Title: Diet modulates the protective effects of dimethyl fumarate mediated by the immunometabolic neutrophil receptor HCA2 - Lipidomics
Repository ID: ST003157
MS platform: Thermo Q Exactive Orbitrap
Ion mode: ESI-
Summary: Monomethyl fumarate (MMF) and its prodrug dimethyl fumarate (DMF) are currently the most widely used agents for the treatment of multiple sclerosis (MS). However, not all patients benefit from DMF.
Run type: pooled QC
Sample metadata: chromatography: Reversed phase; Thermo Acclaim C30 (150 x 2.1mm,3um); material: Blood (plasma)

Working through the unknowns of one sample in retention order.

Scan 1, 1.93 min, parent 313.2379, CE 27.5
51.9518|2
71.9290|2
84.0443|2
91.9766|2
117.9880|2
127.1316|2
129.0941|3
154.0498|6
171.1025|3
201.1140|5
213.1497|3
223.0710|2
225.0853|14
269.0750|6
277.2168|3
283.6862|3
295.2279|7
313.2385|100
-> The ion is C18H33O4-.

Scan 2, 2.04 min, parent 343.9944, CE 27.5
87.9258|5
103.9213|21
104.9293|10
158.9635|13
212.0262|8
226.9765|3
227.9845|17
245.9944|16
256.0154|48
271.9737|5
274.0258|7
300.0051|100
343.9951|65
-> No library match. Formula candidates: C8H12NO10P2- (76% of fragment height). Precursor loses CO2 to 300.0051.

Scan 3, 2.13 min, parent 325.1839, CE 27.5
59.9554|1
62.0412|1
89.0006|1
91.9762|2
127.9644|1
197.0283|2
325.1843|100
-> Likely formula C18H30O3S ([M-H]-, ion C18H29O3S-).
